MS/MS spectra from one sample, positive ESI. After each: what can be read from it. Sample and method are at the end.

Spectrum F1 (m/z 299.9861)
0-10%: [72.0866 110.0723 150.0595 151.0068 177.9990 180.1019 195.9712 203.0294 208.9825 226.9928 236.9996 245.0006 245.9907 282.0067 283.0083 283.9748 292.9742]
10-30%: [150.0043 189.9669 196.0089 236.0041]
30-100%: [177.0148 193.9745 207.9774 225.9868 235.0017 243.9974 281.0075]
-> Likely metal adduct ion. RT = 238 s

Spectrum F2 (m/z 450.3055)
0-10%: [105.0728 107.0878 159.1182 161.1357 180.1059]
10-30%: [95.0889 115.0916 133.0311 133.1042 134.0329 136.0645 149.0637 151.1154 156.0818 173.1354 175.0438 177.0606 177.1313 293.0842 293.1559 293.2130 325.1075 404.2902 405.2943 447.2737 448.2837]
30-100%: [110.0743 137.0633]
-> Formula: undetermined. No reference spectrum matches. RT = 269 s

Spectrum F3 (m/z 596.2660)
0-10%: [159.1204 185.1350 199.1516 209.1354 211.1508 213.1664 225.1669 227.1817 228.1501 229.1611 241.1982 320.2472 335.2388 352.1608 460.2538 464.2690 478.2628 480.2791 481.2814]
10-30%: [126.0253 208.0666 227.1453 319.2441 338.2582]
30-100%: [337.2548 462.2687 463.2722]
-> Tentatively 3-Sulfocholyltaurine, CC(CCC(=O)NCCS(=O)(=O)O)C1CCC2C3C(O)CC4CC(OS(=O)(=O)O)CCC4(C)C3CC(O)C12C or a related isomer (C26H45NO10S2, [M+H]+). Class: Steroids and steroid derivatives. RT = 245 s.
Ranked candidates for C26H45NO10S2 [M+H]+: 3-Sulfocholyltaurine, CC(CCC(=O)NCCS(=O)(=O)O)C1CCC2C3C(O)CC4CC(OS(=O)(=O)O)CCC4(C)C3CC(O)C12C 40% | CC(CCC(=O)NCCS(=O)(=O)O)C1CCC2C3C(OS(=O)(=O)O)CC4CC(O)CCC4(C)C3CC(O)C12C 13% | CC(CCC(=O)NCCS(=O)(=O)O)C1CCC2C3C(OS(=O)(=O)O)C(O)C4CC(O)CCC4(C)C3CCC12C 6% | other 41%
Annotated peaks: m/z 199.1516 C12H23S+ | m/z 208.0666 C7H14NO4S+ | m/z 213.1664 C16H21+ | m/z 227.1453 C16H19O+ | m/z 227.1817 C17H23+ | m/z 319.2441 C24H31+

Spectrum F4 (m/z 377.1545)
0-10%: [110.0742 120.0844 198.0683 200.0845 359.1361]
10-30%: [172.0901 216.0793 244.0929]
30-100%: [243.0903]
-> Ranked ion formulas (unconfirmed): C19H25N2O4S+ 0.39. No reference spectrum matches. RT = 190 s

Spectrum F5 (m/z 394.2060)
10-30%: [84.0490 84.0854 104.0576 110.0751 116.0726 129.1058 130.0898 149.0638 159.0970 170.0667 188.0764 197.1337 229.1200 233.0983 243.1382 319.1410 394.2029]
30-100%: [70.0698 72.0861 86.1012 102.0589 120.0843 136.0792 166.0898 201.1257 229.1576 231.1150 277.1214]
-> Formula: undetermined. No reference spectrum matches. RT = 196 s

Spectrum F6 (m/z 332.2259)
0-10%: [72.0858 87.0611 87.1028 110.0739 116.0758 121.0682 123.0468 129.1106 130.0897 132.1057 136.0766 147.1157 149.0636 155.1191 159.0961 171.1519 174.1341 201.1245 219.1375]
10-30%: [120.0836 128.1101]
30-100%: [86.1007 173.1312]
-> Tentative composition C20H30NO3+. The call may need more than this one scan. RT = 199 s

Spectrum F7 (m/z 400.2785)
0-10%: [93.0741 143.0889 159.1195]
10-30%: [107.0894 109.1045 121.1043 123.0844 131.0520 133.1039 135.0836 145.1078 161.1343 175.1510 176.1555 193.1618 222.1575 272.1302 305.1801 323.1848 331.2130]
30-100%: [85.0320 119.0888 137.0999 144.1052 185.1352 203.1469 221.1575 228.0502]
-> Formula: undetermined. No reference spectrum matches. RT = 281 s

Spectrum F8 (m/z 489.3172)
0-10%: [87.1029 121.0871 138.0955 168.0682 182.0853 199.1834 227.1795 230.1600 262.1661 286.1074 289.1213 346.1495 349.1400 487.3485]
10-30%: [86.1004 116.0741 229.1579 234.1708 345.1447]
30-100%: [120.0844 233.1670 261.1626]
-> Ranked ion formulas (unconfirmed): C28H45N2O3S+ 0.09. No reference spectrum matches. RT = 249 s

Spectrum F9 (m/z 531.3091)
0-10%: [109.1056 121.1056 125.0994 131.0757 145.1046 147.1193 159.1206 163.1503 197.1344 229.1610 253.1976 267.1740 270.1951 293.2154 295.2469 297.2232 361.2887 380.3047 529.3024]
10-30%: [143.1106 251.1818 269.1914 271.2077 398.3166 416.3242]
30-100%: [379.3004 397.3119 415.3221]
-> Tentative composition C27H48O8P+. A better scan would help confirm this. Some main peaks are unassigned, so the spectrum may be mixed. RT = 285 s

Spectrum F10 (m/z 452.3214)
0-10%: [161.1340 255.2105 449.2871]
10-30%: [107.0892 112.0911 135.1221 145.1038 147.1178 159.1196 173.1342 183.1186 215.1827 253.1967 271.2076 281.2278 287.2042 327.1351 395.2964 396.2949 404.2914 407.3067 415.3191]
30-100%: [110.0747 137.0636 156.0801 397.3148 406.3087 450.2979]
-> Formula: undetermined. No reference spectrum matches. RT = 272 s

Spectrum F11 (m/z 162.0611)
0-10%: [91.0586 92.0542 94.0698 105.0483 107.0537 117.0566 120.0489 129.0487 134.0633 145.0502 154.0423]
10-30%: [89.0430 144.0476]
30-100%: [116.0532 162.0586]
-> C6H12NO2S+; most likely C6H11NO2S as [M+H]+. No structure assigned. RT = 204 s.
Annotated peaks: m/z 89.0430 C4H9S+ (loss of C2H3NO2) | m/z 92.0542 C3H10NS+ (loss of C3H2O2) | m/z 116.0532 C5H10NS+ (loss of CH2O2) | m/z 120.0489 C4H10NOS+ (loss of C2H2O) | m/z 134.0633 C5H12NOS+ (loss of CO) | m/z 144.0476 C6H10NOS+ (loss of H2O) | m/z 162.0586 C6H12NO2S+ precursor

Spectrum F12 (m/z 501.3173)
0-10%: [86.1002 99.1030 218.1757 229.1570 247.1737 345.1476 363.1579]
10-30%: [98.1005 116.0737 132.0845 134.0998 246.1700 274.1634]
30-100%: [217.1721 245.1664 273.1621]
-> Tentative composition C21H41N8O6+. The call may need more than this one scan. RT = 275 s.
Annotated peaks: m/z 217.1721 C14H21N2+ | m/z 229.1570 C11H21N2O3+ | m/z 245.1664 C15H21N2O+

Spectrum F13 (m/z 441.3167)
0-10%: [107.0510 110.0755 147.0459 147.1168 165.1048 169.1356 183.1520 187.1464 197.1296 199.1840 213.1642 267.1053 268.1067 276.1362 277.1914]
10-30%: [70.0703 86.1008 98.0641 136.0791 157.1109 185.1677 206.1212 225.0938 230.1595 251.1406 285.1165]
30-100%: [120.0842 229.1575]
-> Ranked ion formulas (unconfirmed): C24H45N2O3S+ 0.18. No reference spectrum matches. RT = 222 s

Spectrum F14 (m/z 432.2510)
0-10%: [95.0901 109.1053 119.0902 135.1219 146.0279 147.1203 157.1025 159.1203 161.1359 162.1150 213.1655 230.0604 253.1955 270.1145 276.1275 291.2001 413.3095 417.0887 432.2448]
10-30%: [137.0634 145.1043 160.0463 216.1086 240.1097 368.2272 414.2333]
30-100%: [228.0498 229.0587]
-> Formula: undetermined. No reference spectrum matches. RT = 279 s

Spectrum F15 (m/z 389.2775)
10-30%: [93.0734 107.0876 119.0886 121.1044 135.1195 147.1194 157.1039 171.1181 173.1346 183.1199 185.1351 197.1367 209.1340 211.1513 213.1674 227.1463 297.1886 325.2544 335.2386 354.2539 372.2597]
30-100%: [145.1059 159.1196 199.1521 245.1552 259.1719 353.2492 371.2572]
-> Formula: undetermined. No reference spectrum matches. RT = 285 s

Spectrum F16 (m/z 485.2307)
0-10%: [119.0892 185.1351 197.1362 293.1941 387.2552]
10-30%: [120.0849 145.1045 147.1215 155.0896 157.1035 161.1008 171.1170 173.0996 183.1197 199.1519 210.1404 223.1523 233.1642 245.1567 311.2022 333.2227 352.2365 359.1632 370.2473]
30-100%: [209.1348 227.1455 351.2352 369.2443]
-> Tentative composition C24H38O8P+. RT = 271 s

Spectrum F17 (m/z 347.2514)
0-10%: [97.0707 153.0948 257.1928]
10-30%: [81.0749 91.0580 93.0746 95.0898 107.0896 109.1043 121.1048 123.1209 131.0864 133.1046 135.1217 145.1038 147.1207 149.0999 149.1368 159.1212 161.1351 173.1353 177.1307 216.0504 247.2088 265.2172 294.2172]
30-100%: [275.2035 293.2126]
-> Formula: undetermined. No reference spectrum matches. RT = 288 s

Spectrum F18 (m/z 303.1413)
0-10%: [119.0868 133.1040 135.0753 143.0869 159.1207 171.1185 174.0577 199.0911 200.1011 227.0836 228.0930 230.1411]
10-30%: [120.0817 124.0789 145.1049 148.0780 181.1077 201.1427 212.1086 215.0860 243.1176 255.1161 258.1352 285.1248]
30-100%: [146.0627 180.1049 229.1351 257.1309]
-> Tentative composition C13H23N2O4S+. A better scan would help confirm this. RT = 249 s

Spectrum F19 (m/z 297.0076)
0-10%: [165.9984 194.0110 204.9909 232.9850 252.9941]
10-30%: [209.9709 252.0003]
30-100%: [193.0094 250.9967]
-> Reads as iron adduct ion (FeC8H17O6S+). RT = 212 s

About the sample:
Organism or sample type: Mus musculus
MS platform: impact
Preparation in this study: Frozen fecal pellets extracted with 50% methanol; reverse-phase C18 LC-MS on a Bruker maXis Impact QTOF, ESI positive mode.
Extract: 50% methanol
Latitude and longitude as deposited: 32.84 N, 117.26 W
Treatment: uninfected control
Time: day 90 post-infection
Method: LC-MS C18 positive ESI, maXis Impact
Material: feces
Health: healthy
Infection phase: post
